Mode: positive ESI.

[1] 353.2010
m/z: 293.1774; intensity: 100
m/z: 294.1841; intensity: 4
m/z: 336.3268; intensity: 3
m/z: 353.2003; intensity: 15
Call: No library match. Ranked ion formulas (unconfirmed): C16H33O6S+ (59% of fragment height). Retention 1.7 min.

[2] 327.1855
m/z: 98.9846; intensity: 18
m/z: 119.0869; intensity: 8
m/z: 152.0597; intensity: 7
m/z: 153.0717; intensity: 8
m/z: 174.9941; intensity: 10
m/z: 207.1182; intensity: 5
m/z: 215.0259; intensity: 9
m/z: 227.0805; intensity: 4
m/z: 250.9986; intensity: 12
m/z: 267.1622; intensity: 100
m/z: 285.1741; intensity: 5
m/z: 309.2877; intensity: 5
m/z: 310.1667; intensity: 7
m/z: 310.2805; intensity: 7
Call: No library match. Ranked ion formulas (unconfirmed): C20H24FN2O+ (38% of fragment height). The first would be C20H23FN2O as [M+H]+. Under C20H24FN2O+: peaks explained: 285.1741 C18H22FN2+, 207.1182 C13H16FO+, 153.0717 C9H10FO+, 119.0869 C6H12FO+. Retention 1.5 min.

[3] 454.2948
m/z: 282.2788; intensity: 4; id: C18H36NO+
m/z: 293.1767; intensity: 2
m/z: 313.2727; intensity: 57; id: C19H37O3+
m/z: 393.2413; intensity: 6; id: C19H38O6P+
m/z: 413.2675; intensity: 6; id: C19H42O7P+
m/z: 419.3256; intensity: 3
m/z: 436.2822; intensity: 19; id: C21H43NO6P+
m/z: 454.2921; intensity: 100; id: C21H45NO7P+ precursor
Call: Tentatively the lipid LPE 16:0 (C21H44NO7P, [M+H]+). Retention 1.6 min.

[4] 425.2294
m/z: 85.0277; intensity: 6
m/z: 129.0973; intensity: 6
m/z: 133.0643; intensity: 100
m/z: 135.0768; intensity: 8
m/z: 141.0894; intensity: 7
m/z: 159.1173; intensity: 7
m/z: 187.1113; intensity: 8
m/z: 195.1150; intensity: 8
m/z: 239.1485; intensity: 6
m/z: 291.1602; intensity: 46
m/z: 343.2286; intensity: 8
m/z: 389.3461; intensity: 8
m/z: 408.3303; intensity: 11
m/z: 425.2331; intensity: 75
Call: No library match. No formula scored well. Fragments with one fitting formula: 159.1173 C12H15+, 85.0277 C4H5O2+. Retention 1.3 min.

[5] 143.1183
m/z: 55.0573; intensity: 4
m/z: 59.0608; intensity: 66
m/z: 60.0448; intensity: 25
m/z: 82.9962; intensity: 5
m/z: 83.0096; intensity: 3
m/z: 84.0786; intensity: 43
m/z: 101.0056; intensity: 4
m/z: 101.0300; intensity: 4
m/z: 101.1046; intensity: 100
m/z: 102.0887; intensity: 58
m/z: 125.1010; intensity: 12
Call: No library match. No formula scored well. Fragments with one fitting formula: 60.0448 C2H6NO+, 59.0608 C2H7N2+. Retention 0.1 min.

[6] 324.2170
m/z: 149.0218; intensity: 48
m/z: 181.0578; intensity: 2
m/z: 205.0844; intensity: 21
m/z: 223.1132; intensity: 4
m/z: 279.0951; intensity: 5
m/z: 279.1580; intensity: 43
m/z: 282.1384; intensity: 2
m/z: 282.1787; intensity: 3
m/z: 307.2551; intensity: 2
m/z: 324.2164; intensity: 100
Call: Tentative composition C18H30NO4+. The call may need more than this one scan. Retention 0.1 min.

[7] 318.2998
m/z: 70.0661; intensity: 1; id: C4H8N+
m/z: 88.0749; intensity: 1; id: C4H10NO+
m/z: 113.0586; intensity: 3; id: C6H9O2+
m/z: 123.1163; intensity: 1; id: C9H15+
m/z: 132.1024; intensity: 3; id: C6H14NO2+
m/z: 150.1131; intensity: 4; id: C6H16NO3+
m/z: 183.1711; intensity: 1
m/z: 242.2444; intensity: 1
m/z: 274.2731; intensity: 4; id: C16H36NO2+
m/z: 283.1544; intensity: 1
m/z: 283.1849; intensity: 1
m/z: 283.2214; intensity: 1
m/z: 301.1745; intensity: 3
m/z: 318.2996; intensity: 100; id: C18H40NO3+ precursor
Call: Tentative composition C18H40NO3+. Retention 0.6 min.

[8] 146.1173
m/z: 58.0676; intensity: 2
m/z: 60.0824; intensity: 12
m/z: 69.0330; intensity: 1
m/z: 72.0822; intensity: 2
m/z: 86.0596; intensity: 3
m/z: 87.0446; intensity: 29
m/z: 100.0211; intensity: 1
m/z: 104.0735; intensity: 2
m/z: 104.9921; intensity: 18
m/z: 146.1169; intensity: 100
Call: The ion is C7H16NO2+. Retention 0.4 min.

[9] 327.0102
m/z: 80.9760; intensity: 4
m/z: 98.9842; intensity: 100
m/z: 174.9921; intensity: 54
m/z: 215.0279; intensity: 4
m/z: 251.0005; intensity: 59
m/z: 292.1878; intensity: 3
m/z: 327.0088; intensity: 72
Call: Tentative composition C9H19Cl3O4P+. Retention 0.6 min.

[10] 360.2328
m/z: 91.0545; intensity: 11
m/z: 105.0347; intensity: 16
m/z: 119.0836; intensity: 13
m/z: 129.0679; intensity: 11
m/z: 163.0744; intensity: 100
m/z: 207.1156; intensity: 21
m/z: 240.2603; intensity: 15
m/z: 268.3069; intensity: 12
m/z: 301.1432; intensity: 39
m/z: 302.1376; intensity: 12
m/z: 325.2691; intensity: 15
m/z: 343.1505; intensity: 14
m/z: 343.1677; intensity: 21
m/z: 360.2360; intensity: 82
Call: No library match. Ranked ion formulas (unconfirmed): C17H34N3O3S+ (40% of fragment height). Fragments with one fitting formula: 91.0545 C7H7+. Retention 1.5 min.

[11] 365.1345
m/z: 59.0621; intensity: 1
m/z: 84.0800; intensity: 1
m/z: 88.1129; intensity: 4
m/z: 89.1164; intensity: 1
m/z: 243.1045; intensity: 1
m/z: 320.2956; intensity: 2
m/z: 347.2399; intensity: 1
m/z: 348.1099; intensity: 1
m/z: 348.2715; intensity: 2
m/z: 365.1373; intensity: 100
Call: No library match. No formula scored well. Fragments with one fitting formula: 88.1129 C5H14N+, 84.0800 C5H10N+. Possible markers: 84.0800 (lysine or pipecolate immonium). Retention 0.9 min.

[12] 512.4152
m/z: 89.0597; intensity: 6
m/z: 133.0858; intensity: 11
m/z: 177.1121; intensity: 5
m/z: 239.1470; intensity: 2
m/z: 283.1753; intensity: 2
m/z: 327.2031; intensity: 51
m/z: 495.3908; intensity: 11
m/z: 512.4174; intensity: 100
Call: Ion C26H58NO8+, likely [M+NH4]+ of C26H54O8; structure open. Retention 1.6 min.

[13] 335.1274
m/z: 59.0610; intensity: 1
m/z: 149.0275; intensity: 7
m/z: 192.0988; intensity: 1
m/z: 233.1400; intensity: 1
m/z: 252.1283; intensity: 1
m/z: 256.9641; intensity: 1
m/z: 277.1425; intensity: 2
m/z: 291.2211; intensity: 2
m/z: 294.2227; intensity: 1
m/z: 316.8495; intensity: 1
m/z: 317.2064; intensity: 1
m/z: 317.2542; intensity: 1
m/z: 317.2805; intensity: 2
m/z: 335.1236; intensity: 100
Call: Tentative composition C19H20NaO4+. This ion alone may not settle the call. Retention 1.4 min.

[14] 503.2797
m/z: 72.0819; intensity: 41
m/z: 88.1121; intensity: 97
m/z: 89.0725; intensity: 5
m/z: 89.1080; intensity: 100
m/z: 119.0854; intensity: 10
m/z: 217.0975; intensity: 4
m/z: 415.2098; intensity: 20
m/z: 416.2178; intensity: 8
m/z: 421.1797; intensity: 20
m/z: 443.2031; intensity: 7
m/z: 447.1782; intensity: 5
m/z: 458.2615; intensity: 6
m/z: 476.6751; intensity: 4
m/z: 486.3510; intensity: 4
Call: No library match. No formula scored well. Fragments with one fitting formula: 119.0854 C9H11+, 89.1080 C4H13N2+, 88.1121 C5H14N+. Retention 0.9 min.

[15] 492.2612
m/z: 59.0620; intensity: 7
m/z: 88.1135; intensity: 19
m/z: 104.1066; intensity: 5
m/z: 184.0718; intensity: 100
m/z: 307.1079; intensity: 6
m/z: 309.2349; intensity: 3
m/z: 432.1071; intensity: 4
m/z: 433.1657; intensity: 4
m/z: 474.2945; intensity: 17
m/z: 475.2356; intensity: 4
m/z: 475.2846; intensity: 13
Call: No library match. No formula scored well. Retention 1.0 min.

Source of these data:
Source: Homo sapiens
Run details: medium: delipidated serum DMEM; treatment: BSA-oleate; strain: HuH-7_Lok; genotype: GCKR knockdown (shRNA); dose: 200 µM oleate for 24 h; material: HuH-7_Lok liver cell line cells
Project: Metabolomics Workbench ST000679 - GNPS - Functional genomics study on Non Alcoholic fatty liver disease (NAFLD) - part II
